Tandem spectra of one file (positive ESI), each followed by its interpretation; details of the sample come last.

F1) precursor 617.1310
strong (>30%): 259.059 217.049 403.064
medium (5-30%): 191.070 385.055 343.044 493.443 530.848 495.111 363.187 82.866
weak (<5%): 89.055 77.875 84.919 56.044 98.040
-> Tentative formulas, best first: C32H25O13+ (66% of fragment height). tR 3046 s.

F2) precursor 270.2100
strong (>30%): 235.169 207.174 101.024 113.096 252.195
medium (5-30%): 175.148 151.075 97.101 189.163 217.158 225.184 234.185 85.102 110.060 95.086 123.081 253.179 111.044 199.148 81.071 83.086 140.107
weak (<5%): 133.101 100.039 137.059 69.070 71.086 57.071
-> Not annotated. tR 3049 s.

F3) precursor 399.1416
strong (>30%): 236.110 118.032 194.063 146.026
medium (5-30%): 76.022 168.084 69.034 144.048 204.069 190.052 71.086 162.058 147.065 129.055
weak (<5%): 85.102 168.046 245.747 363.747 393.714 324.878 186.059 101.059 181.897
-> Ion formula probably C18H27N2O4S2+. Likely class: Carboxylic acids and derivatives. tR 3056 s.
Annotated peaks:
  69.034 = C4H5O+
  71.086 = C5H11+
  76.022 = C2H6NS+
  85.102 = C6H13+
  101.059 = C5H9O2+
  118.032 = C4H8NOS+
  129.055 = C6H9O3+
  144.048 = C6H10NOS+
  146.026 = C5H8NO2S+
  147.065 = C6H11O4+
  162.058 = C6H12NO2S+
  168.084 = C9H14NS+
  186.059 = C8H12NO2S+
  190.052 = C7H12NO3S+
  194.063 = C10H12NOS+
  204.069 = C8H14NO3S+
  236.110 = C13H18NOS+

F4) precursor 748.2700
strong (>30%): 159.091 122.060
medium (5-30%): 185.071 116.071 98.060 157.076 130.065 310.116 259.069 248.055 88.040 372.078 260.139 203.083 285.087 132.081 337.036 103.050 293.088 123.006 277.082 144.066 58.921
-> Low-mass fragments fit 159.091 C10H11N2+, 157.076 C10H9N2+, 144.066 C6H10NO3+, 132.081 C9H10N+, 130.065 C9H8N+, 122.060 C7H8NO+, 116.071 C5H10NO2+, 103.050 C3H7N2O2+, 98.060 C5H8NO+, 88.040 C3H6NO2+. Possible markers: 159.091 (tryptophan immonium). tR 3062 s.

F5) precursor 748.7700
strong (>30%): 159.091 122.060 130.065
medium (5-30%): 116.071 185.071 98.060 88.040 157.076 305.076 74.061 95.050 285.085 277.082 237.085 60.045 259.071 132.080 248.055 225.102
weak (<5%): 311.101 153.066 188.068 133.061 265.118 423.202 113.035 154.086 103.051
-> Low-mass fragments fit 159.091 C10H11N2+, 157.076 C10H9N2+, 132.080 C9H10N+, 130.065 C9H8N+, 116.071 C5H10NO2+, 98.060 C5H8NO+, 95.050 C6H7O+, 88.040 C3H6NO2+, 74.061 C3H8NO+, 60.045 C2H6NO+. Possible markers: 159.091 (tryptophan immonium), 130.065 (indole methylene). tR 3062 s.

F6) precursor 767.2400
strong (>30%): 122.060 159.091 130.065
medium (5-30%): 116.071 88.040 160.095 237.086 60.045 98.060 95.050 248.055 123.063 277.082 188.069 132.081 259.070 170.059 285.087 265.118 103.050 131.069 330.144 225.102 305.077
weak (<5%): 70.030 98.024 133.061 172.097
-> Low-mass fragments fit 159.091 C10H11N2+, 132.081 C9H10N+, 130.065 C9H8N+, 116.071 C5H10NO2+, 98.060 C5H8NO+, 95.050 C6H7O+, 88.040 C3H6NO2+. Possible markers: 159.091 (tryptophan immonium), 130.065 (indole methylene). tR 3065 s.

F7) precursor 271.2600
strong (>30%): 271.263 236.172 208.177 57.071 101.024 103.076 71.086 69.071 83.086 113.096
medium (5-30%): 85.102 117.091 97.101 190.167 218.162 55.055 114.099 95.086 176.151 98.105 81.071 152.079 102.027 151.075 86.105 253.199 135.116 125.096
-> Low-mass fragments fit 71.086 C5H11+, 69.071 C5H9+. tR 3072 s.

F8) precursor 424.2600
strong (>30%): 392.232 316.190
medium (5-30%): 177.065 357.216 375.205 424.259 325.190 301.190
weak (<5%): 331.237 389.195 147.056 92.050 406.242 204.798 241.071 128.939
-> Likely formula C25H33N3O3 ([M+H]+, ion C25H34N3O3+). A better scan would help confirm this. tR 3074 s.
Candidates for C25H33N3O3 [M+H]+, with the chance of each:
  COC1=CC(c2ccc[nH]2)=NC1=Cc1ccc(CCCCCCCCCCC(=O)O)[nH]1 0.42
  not listed 0.58
Annotated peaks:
  177.065 = C9H9N2O2+
  301.190 = C18H25N2O2+
  316.190 = C19H26NO3+
  325.190 = C20H25N2O2+ (loss of C5H9NO)
  357.216 = C21H29N2O3+ (loss of C4H5N)
  375.205 = C24H27N2O2+ (loss of CH7NO)
  392.232 = C24H30N3O2+ (loss of CH4O)
  424.259 = C25H34N3O3+ (precursor)

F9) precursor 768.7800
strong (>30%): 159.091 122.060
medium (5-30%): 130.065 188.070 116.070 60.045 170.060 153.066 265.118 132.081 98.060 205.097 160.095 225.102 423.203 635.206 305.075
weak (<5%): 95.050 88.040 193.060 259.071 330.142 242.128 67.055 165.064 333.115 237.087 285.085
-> Low-mass fragments fit 159.091 C10H11N2+, 132.081 C9H10N+, 130.065 C9H8N+, 122.060 C7H8NO+, 116.070 C5H10NO2+, 98.060 C5H8NO+, 60.045 C2H6NO+. Possible markers: 159.091 (tryptophan immonium), 130.065 (indole methylene). tR 3085 s.

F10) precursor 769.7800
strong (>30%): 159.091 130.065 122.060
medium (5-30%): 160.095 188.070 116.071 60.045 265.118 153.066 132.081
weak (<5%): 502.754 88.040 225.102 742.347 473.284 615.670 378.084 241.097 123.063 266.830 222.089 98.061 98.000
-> Low-mass fragments fit 159.091 C10H11N2+, 132.081 C9H10N+, 130.065 C9H8N+, 122.060 C7H8NO+, 116.071 C5H10NO2+. Possible markers: 159.091 (tryptophan immonium), 130.065 (indole methylene). tR 3085 s.

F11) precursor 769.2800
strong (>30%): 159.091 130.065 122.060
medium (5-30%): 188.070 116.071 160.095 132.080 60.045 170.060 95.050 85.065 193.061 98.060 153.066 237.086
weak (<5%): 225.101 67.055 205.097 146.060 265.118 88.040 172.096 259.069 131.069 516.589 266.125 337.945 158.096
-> Low-mass fragments fit 159.091 C10H11N2+, 132.080 C9H10N+, 130.065 C9H8N+, 122.060 C7H8NO+, 116.071 C5H10NO2+, 98.060 C5H8NO+, 95.050 C6H7O+, 85.065 C5H9O+, 60.045 C2H6NO+. Possible markers: 159.091 (tryptophan immonium), 130.065 (indole methylene). tR 3086 s.

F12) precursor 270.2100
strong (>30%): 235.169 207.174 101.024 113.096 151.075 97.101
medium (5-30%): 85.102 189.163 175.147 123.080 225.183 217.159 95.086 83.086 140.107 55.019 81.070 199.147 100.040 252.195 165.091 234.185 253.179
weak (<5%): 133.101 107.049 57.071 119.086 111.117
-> Not annotated. tR 3086 s.

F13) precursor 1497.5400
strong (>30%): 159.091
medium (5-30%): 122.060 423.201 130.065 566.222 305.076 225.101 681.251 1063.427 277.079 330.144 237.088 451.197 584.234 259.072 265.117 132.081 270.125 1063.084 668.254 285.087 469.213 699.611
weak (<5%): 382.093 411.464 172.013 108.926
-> Likely formula C67H80N14O26 ([M+H]+, ion C67H81N14O26+). Likely class: Peptidomimetics. tR 3089 s.
Candidates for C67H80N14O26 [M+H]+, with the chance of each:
  Calcium-dependent antibiotic, CCCC1OC1C(=O)NC(CO)C(=O)NC1C(=O)NC(Cc2c[nH]c3ccccc23)C(=O)NC(CC(=O)O)C(=O)NC(CC(=O)O)C(=O)NC(c2ccc(O)cc2)C(=O)NC(CC(=O)O)C(=O)NCC(=O)NC(C(O)C(N)=O)C(=O)NC(C(C)CC(=O)O)C(=O)NC(Cc2c[nH]c3ccccc23)C(=O)OC1C 0.47
  not listed 0.53
Annotated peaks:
  122.060 = C7H8NO+
  130.065 = C9H8N+
  132.081 = C9H10N+
  159.091 = C10H11N2+
  225.101 = C14H13N2O+
  265.117 = C13H17N2O4+
  305.076 = C14H13N2O6+
  330.144 = C17H20N3O4+
  1063.084 = C38H23N12O26+

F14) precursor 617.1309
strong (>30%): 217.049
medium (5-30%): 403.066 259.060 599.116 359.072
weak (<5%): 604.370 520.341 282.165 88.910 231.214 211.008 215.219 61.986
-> Tentative formulas, best first: C20H29N2O20+ (71% of fragment height). tR 3103 s.

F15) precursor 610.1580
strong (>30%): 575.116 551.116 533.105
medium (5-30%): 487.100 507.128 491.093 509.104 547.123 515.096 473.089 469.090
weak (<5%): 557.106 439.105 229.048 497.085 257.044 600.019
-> Likely formula C30H24O13 ([M+NH4]+, ion C30H28NO13+). tR 3104 s.
Annotated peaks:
  469.090 = C27H17O8+
  487.100 = C27H19O9+
  507.128 = C27H23O10+
  509.104 = C26H21O11+
  515.096 = C28H19O10+ (loss of C2H9NO3)
  533.105 = C28H21O11+ (loss of C2H7NO2)
  547.123 = C29H23O11+ (loss of CH5NO2)
  551.116 = C28H23O12+ (loss of C2H5NO)
  575.116 = C30H23O12+ (loss of H2O + NH3)

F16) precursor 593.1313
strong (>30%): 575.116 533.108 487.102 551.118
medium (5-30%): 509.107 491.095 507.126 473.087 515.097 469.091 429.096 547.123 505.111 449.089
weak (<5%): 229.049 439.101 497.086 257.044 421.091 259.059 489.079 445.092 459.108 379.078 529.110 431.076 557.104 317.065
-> Ion formula probably C30H25O13+. tR 3105 s.
Annotated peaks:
  229.049 = C13H9O4+
  257.044 = C14H9O5+
  421.091 = C23H17O8+
  429.096 = C25H17O7+
  439.101 = C23H19O9+
  469.091 = C27H17O8+
  473.087 = C26H17O9+
  487.102 = C27H19O9+
  491.095 = C26H19O10+
  497.086 = C28H17O9+ (loss of C2H8O4)
  505.111 = C27H21O10+ (loss of C3H4O3)
  507.126 = C27H23O10+ (loss of C3H2O3)
  509.107 = C26H21O11+ (loss of C4H4O2)
  515.097 = C28H19O10+ (loss of C2H6O3)
  533.108 = C28H21O11+ (loss of C2H4O2)
  547.123 = C29H23O11+ (loss of CH2O2)
  551.118 = C28H23O12+ (loss of C2H2O)
  575.116 = C30H23O12+ (loss of H2O)

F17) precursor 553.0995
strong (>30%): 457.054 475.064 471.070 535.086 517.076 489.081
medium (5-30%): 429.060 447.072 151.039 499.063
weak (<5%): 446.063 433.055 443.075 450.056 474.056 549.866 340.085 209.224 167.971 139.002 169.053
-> Ion formula probably C27H21O13+. tR 3106 s.
Annotated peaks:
  151.039 = C8H7O3+
  429.060 = C24H13O8+
  433.055 = C23H13O9+
  443.075 = C25H15O8+
  447.072 = C24H15O9+
  457.054 = C25H13O9+ (loss of C2H8O4)
  471.070 = C26H15O9+ (loss of CH6O4)
  475.064 = C25H15O10+ (loss of C2H6O3)
  489.081 = C26H17O10+ (loss of CH2O2 + H2O)
  499.063 = C27H15O10+ (loss of 3 H2O)
  517.076 = C27H17O11+ (loss of 2 H2O)
  535.086 = C27H19O12+ (loss of H2O)

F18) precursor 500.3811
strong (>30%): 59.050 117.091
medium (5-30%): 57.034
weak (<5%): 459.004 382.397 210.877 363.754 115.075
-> [M+NH4]+ of C24H50O9, probably PPG (8), CC(O)COC(C)COC(C)COC(C)COC(C)COC(C)COC(C)COC(C)CO. Likely class: Organooxygen compounds. tR 3112 s.
Candidates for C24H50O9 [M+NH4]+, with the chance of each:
  PPG (8), CC(O)COC(C)COC(C)COC(C)COC(C)COC(C)COC(C)COC(C)CO 0.71
  CC(O)COC(C)COC(C)COC(C)COCC(C)OCC(C)OCC(C)OCC(C)O 0.06
  not listed 0.23
Annotated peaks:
  57.034 = C3H5O+
  59.050 = C3H7O+
  117.091 = C6H13O2+

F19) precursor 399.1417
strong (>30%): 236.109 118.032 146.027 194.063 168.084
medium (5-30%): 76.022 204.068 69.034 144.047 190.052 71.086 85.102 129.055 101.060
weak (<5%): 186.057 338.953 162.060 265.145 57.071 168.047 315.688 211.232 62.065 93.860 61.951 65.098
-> Ion formula probably C18H27N2O4S2+. Likely class: Carboxylic acids and derivatives. tR 3118 s.
Annotated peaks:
  57.071 = C4H9+
  69.034 = C4H5O+
  71.086 = C5H11+
  76.022 = C2H6NS+
  85.102 = C6H13+
  101.060 = C5H9O2+
  118.032 = C4H8NOS+
  129.055 = C6H9O3+
  144.047 = C6H10NOS+
  146.027 = C5H8NO2S+
  168.047 = C8H10NOS+
  168.084 = C9H14NS+
  186.057 = C8H12NO2S+
  194.063 = C10H12NOS+
  204.068 = C8H14NO3S+
  236.109 = C13H18NOS+

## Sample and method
Source: Streptomyces coelicolor
MS platform: Diones UltiMate 3000
Study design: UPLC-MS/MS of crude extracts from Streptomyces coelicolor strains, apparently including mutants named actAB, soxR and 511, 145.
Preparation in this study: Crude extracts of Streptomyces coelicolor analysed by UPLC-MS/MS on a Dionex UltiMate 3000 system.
Data set: Streptomyces data August 2019
Keywords: Streptomyces
